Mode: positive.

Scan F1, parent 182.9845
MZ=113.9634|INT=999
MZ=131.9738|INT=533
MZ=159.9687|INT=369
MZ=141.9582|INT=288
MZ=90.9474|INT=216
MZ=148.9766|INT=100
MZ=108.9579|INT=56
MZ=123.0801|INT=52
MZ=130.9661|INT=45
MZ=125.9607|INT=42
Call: Reads as inorganic or metal-containing ion. (p = 0.80). RT = 305 s

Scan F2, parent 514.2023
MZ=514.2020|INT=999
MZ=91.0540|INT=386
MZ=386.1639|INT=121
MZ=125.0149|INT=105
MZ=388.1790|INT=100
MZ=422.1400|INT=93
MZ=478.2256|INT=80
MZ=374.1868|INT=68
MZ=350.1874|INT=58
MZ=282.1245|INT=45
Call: Losses from the precursor: HCl to 478.2256. By mass alone: 91.0540 C7H7+. Commonly read as 91.0540 (benzyl or tropylium), though other structures fit. No formula scored well. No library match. RT = 306 s

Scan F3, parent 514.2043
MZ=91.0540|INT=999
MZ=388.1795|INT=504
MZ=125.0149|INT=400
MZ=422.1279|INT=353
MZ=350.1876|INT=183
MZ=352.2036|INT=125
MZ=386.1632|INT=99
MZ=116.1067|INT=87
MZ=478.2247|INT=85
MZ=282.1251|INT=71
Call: By mass alone: 116.1067 C6H14NO+, 91.0540 C7H7+. Commonly read as 91.0540 (benzyl or tropylium), though other structures fit. No formula scored well. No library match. RT = 307 s

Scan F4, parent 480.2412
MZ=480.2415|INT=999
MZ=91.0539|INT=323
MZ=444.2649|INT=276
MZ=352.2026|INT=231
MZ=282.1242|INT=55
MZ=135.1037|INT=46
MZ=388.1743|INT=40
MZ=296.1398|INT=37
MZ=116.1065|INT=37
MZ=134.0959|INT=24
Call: Losses from the precursor: HCl to 444.2649. By mass alone: 134.0959 C9H12N+, 116.1065 C6H14NO+, 91.0539 C7H7+. Commonly read as 91.0539 (benzyl or tropylium), though other structures fit. No formula scored well. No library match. RT = 309 s

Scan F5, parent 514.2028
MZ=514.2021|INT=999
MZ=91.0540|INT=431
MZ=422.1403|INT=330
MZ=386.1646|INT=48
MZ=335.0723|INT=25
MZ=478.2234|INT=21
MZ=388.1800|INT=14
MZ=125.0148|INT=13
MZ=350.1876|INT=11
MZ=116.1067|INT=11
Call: Best ion formula, uncertain: C25H33NNaO9+. Another ion of the same compound would help confirm this. (p = 0.54). RT = 309 s.
Peaks:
91.0540 C7H7+
335.0723 C14H16NaO8+ (C11H17NO lost)
422.1403 C18H25NNaO9+ (C7H8 lost)
514.2021 precursor

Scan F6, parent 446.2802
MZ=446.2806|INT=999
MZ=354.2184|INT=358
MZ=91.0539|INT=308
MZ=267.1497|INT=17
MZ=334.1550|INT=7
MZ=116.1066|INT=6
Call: Tentatively Strepthonium A, CC(C)(C)CC(C)(C)c1ccc(OCCOCC[N+](C)(C)Cc2ccccc2)c(Cl)c1 (C27H41ClNO2, [M]+). Class: Benzene and substituted derivatives. (p = 0.65). RT = 312 s.
Peaks:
91.0539 C7H7+
267.1497 C16H24ClO+ (C11H17NO lost)
354.2184 C20H33ClNO2+ (C7H8 lost)
446.2806 precursor
Structure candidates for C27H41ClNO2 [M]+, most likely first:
Strepthonium A, CC(C)(C)CC(C)(C)c1ccc(OCCOCC[N+](C)(C)Cc2ccccc2)c(Cl)c1 0.65
other 0.35

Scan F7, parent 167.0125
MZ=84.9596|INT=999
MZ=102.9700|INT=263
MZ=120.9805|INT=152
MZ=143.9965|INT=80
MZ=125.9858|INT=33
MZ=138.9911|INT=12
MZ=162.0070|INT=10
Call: Reads as inorganic or metal-containing ion. (p = 0.80). RT = 313 s

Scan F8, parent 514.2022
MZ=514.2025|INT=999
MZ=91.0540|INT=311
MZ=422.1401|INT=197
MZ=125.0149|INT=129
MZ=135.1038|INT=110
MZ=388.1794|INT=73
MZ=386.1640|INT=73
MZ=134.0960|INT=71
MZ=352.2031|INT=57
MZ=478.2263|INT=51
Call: Best ion formula, uncertain: C25H33NNaO9+. Another ion of the same compound would help confirm this. (p = 0.85). RT = 315 s.
Peaks:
91.0540 C7H7+
134.0960 C9H12N+
135.1038 C9H13N+•
422.1401 C18H25NNaO9+ (C7H8 lost)
514.2025 precursor

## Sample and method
Sample origin: Homo sapiens
Instrument: Q Exactive
This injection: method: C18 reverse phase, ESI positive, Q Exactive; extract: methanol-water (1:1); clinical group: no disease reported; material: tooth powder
Study: phase2 1000 teeth
Keywords: Teeth, Stains
